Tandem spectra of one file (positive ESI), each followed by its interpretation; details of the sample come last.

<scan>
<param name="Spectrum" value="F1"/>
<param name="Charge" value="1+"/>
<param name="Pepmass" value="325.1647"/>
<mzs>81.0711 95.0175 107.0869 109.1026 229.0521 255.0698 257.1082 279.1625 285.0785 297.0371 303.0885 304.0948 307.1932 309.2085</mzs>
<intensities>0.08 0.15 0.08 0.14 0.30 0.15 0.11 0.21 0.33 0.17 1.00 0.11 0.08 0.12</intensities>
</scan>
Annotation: No annotation. RT 4.0 min.

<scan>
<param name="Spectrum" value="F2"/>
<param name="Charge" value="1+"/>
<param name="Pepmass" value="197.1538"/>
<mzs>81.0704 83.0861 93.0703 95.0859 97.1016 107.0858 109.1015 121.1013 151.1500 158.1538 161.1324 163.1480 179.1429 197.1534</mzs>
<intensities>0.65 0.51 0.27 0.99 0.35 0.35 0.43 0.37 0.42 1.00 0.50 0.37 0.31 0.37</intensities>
<ion>"C6H9+ (C6H12O2 lost)" "C6H11+ (C6H10O2 lost)" "C7H9+ (C5H12O2 lost)" "C7H11+ (C5H10O2 lost)" "C7H13+ (C5H8O2 lost)" "C8H11+ (C4H10O2 lost)" "C8H13+ (C4H8O2 lost)" "" "" "" "C12H17+ (2 H2O lost)" "" "C12H19O+ (H2O lost)" "C12H21O2+ precursor"</ion>
</scan>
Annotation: Ion formula C12H21O2+; adduct and structure open. This ion alone may not settle the call. (p = 0.97). RT 4.0 min.

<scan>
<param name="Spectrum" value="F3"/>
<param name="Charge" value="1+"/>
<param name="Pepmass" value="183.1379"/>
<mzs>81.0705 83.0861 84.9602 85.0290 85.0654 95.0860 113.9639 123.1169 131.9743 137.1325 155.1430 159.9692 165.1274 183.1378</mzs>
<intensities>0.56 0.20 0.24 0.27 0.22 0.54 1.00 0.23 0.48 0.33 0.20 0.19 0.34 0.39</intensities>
<ion>"C6H9+ (C5H10O2 lost)" "C6H11+ (C5H8O2 lost)" "" "C4H5O2+ (C7H14 lost)" "C5H9O+ (C6H10O lost)" "C7H11+ (C4H8O2 lost)" "" "C9H15+ (C2H4O2 lost)" "" "C10H17+ (CH2O2 lost)" "C10H19O+ (CO lost)" "" "C11H17O+ (H2O lost)" "C11H19O2+ precursor"</ion>
</scan>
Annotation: Ion formula C11H19O2+; adduct and structure open. (p = 0.99). RT 4.0 min.

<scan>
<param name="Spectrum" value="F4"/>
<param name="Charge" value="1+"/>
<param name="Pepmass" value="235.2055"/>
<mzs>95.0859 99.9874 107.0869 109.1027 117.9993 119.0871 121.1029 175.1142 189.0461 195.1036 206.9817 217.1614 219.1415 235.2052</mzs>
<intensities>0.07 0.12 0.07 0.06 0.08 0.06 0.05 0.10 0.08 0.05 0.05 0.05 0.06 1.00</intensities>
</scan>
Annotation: Best ion formula, uncertain: C16H27O+. RT 4.0 min.

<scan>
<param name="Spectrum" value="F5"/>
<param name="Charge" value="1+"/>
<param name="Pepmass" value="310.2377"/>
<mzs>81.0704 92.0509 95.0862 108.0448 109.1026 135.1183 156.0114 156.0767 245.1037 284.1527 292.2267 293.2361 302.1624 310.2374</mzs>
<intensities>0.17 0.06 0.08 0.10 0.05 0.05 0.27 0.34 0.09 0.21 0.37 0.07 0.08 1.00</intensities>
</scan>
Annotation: Ion formula C18H32NO3+; adduct and structure open. RT 4.1 min.

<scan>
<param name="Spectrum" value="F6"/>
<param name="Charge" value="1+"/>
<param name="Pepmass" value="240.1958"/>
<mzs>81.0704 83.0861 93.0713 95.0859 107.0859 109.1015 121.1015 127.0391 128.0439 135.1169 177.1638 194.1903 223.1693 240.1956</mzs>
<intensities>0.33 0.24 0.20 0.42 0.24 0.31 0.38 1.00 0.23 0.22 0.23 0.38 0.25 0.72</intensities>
<ion>"C6H9+ (C8H17NO2 lost)" "C6H11+ (C8H15NO2 lost)" "" "C7H11+ (C7H15NO2 lost)" "C8H11+ (C6H15NO2 lost)" "C8H13+ (C6H13NO2 lost)" "" "" "" "C10H15+ (C4H11NO2 lost)" "C13H21+ (CH5NO2 lost)" "C13H24N+ (CH2O2 lost)" "C14H23O2+ (NH3 lost)" "C14H26NO2+ precursor"</ion>
</scan>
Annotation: Best ion formula, uncertain: C14H26NO2+. (p = 0.89). RT 4.1 min.

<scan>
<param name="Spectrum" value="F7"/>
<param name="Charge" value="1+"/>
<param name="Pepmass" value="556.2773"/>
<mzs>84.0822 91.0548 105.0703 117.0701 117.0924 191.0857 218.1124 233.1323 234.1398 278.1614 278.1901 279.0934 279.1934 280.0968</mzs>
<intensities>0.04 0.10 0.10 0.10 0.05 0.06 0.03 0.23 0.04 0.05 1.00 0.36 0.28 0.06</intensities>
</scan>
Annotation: Small ions: 117.0701 C9H9+, 105.0703 C8H9+, 91.0548 C7H7+. RT 4.2 min.

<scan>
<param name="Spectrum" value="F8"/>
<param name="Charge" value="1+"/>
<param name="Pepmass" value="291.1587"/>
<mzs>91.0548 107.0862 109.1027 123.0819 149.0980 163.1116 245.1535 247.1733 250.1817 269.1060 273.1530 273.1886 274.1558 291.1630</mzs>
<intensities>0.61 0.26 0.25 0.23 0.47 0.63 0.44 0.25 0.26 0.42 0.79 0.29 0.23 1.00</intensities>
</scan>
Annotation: Mass differences fit CH2O2 to 245.1535. Small ions: 107.0862 C8H11+, 91.0548 C7H7+. Commonly read as 91.0548 (benzyl or tropylium), though other structures fit. RT 4.2 min.

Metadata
MS platform: Orbitrap (Q-Exactive)
Study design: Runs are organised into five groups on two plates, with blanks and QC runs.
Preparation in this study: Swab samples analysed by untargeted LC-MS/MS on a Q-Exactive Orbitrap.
Sample metadata: run type: pooled QC
